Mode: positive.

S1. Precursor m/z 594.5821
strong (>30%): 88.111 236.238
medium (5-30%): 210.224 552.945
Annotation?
Ion formula probably C38H76NO3+. A better scan would help confirm this. Observed at 17.4 min. CE 30.

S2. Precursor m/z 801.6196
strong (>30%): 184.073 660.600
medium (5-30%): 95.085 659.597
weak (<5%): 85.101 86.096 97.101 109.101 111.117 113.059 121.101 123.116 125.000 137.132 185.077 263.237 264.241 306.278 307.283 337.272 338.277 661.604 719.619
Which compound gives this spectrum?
The ion is C45H87NO8P+. What was isolated is the M+1 isotope of that ion. Observed at 17.5 min. CE 30.

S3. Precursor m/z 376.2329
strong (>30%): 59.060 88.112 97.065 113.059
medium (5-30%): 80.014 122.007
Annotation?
Ion formula probably C18H34NO7+. A better scan would help confirm this. Observed at 17.5 min. CE 30.
Peak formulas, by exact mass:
- m/z 113.059 C6H9O2+
- m/z 97.065 C6H9O+
- m/z 88.112 C5H14N+

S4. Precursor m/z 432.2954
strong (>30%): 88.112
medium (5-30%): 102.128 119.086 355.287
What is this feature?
Ion formula probably C22H42NO7+. The spectrum may be mixed. Observed at 17.5 min. CE 30.
Peak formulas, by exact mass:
- m/z 119.086 C9H11+
- m/z 102.128 C6H16N+
- m/z 88.112 C5H14N+
Chance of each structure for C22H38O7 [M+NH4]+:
- Ascorbyl palmitate, CCCCCCCCCCCCCCCC(=O)OCC(O)C1OC(=O)C(O)=C1O 14%
- something else 86%

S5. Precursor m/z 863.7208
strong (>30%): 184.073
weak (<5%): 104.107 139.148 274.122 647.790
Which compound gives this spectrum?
Ion formula probably C48H100N2O8P+. Observed at 17.5 min. CE 30.
Peak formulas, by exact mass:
- m/z 184.073 C5H15NO4P+

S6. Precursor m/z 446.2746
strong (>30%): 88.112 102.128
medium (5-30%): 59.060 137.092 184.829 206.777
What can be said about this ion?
Small ions: 102.128 C6H16N+, 88.112 C5H14N+, 59.060 C2H7N2+. The spectrum may be mixed. Observed at 17.5 min. CE 30.

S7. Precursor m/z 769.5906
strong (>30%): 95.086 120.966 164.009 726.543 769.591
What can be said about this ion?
Likely the lipid PE O-37:1 (C42H84NO7P, [M+Na]+). What was isolated is the M+1 isotope of that ion. Observed at 17.5 min. CE 30.

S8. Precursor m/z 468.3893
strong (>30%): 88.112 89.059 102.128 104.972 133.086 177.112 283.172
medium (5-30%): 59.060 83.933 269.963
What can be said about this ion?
Ion formula probably C24H54NO7+. Observed at 17.5 min. CE 30.

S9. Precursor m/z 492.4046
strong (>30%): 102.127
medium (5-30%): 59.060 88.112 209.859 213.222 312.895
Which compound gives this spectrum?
Ion formula probably C30H54NO4+. The spectrum may be mixed. Observed at 17.5 min. CE 30.
Peak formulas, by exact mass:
- m/z 102.127 C6H16N+
- m/z 88.112 C5H14N+

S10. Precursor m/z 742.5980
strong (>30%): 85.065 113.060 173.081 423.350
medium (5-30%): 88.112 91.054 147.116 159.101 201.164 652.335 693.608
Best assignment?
Ion formula probably C46H80NO6+. A better scan would help confirm this. The spectrum may be mixed. Observed at 17.5 min. CE 30.
Peak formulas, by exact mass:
- m/z 423.350 C29H45NO+•
- m/z 201.164 C15H21+
- m/z 173.081 C8H13O4+
- m/z 159.101 C8H15O3+
- m/z 147.116 C11H15+
- m/z 113.060 C6H9O2+
- m/z 91.054 C7H7+
- m/z 85.065 C5H9O+

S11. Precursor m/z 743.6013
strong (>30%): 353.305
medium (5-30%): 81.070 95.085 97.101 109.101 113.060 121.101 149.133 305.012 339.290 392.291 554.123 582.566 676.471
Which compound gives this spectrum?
Ion formula probably C46H80NO6+. The spectrum may be mixed. Observed at 17.5 min. CE 30.

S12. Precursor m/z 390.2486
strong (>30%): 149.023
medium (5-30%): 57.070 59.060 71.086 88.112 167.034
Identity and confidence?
Small ions: 88.112 C5H14N+, 71.086 C5H11+, 59.060 C2H7N2+, 57.070 C4H9+. Observed at 17.5 min. CE 30.

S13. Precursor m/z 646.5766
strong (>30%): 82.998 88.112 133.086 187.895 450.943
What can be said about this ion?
Ion formula probably C41H76NO4+. A better scan would help confirm this. Observed at 17.5 min. CE 30.

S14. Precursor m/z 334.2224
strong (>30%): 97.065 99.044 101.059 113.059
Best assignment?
Ion formula probably C16H32NO6+. The spectrum may be mixed. Observed at 17.5 min. CE 30.
Peak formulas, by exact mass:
- m/z 113.059 C6H9O2+
- m/z 101.059 C5H9O2+
- m/z 99.044 C5H7O2+
- m/z 97.065 C6H9O+

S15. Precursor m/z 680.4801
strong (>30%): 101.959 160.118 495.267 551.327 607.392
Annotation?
[M+NH4]+ of C42H63O4P; probably Tris(2,4-di-tert-butylphenyl)phosphate, CC(C)(C)c1ccc(OP(=O)(Oc2ccc(C(C)(C)C)cc2C(C)(C)C)Oc2ccc(C(C)(C)C)cc2C(C)(C)C)c(C(C)(C)C)c1 or a near isomer. Observed at 17.5 min. CE 30.
Peak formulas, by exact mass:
- m/z 607.392 C38H56O4P+ (C4H11N lost)
- m/z 551.327 C34H48O4P+ (C8H19N lost)
Chance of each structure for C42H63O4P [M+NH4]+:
- Tris(2,4-di-tert-butylphenyl)phosphate, CC(C)(C)c1ccc(OP(=O)(Oc2ccc(C(C)(C)C)cc2C(C)(C)C)Oc2ccc(C(C)(C)C)cc2C(C)(C)C)c(C(C)(C)C)c1 38%
- something else 62%

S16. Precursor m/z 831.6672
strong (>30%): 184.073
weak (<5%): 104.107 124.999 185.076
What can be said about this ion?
[M+H]+ of PC 39:1, C47H92NO8P. What was isolated is the M+1 isotope of that ion. The spectrum may be mixed. Observed at 17.5 min. CE 30.

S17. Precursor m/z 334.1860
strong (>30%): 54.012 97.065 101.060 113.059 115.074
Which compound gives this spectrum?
Ion formula probably C15H28NO7+. The spectrum may be mixed. Observed at 17.5 min. CE 30.
Peak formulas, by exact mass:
- m/z 115.074 C6H11O2+
- m/z 113.059 C6H9O2+
- m/z 101.060 C5H9O2+
- m/z 97.065 C6H9O+

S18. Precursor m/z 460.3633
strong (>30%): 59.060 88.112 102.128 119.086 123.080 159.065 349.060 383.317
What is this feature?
Ion formula probably C25H50NO6+. The spectrum may be mixed. Observed at 17.5 min. CE 30.
Peak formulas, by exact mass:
- m/z 159.065 C7H11O4+
- m/z 123.080 C8H11O+
- m/z 119.086 C9H11+

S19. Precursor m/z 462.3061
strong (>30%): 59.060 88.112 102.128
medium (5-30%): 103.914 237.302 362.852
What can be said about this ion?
Small ions: 102.128 C6H16N+, 88.112 C5H14N+, 59.060 C2H7N2+. Observed at 17.5 min. CE 30.

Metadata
Acquired on: Thermo Orbitrap ID-X Tribrid
Sample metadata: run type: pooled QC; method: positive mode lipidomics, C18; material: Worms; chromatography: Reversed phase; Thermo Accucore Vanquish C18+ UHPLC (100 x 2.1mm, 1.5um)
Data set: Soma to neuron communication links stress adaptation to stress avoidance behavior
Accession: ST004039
